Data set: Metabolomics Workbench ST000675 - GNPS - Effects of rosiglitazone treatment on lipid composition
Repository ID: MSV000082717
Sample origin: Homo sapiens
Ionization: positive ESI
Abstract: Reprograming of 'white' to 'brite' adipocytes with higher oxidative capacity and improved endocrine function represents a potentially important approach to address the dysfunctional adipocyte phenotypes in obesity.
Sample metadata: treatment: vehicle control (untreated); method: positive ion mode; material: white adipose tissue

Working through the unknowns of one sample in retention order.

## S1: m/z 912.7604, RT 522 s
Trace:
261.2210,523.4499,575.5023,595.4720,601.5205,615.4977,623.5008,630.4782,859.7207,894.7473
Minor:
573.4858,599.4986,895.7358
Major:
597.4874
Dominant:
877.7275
Tentative composition C57H102NO7+.
Annotated peaks: 573.4858 C37H65O4+ | 597.4874 C39H65O4+ | 599.4986 C39H67O4+ | 877.7275 C57H97O6+ | 895.7358 C57H99O7+

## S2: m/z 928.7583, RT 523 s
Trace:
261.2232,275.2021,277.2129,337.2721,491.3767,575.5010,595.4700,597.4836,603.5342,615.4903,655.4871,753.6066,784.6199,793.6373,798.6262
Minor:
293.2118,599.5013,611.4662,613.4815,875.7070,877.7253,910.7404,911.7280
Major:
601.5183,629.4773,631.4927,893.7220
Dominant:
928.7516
Likely formula C57H98O8 ([M+NH4]+, ion C57H102NO8+).
Annotated peaks: 293.2118 C18H29O3+ | 575.5010 C37H67O4+ | 595.4700 C39H63O4+ | 597.4836 C39H65O4+ | 599.5013 C39H67O4+ | 601.5183 C39H69O4+ | 603.5342 C39H71O4+ | 611.4662 C39H63O5+ | 613.4815 C39H65O5+ | 629.4773 C39H65O6+ | 631.4927 C39H67O6+ | 753.6066 C48H81O6+ | 798.6262 C49H84NO7+ | 875.7070 C57H95O6+ | 893.7220 C57H97O7+ | 911.7280 C57H99O8+ | 928.7516 C57H102NO8+ (precursor)

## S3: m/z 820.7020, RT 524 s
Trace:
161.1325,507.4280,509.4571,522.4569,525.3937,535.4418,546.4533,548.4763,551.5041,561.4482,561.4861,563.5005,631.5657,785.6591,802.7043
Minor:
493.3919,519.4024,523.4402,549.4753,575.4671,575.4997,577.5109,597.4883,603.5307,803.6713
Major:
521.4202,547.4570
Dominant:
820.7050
Tentative composition C50H94NO7+. A better scan would help confirm this.
Annotated peaks: 161.1325 C12H17+ | 493.3919 C30H53O5+ | 509.4571 C32H61O4+ | 519.4024 C32H55O5+ | 521.4202 C32H57O5+ | 546.4533 C34H60NO4+ | 547.4570 C31H63O7+ | 548.4763 C35H64O4+• | 551.5041 C35H67O4+ | 561.4482 C35H61O5+ | 561.4861 C36H65O4+ | 563.5005 C36H67O4+ | 575.4671 C36H63O5+ | 575.4997 C37H67O4+ | 603.5307 C39H71O4+ | 631.5657 C41H75O4+ | 785.6591 C50H89O6+ | 803.6713 C50H91O7+ | 820.7050 C50H94NO7+ (precursor)
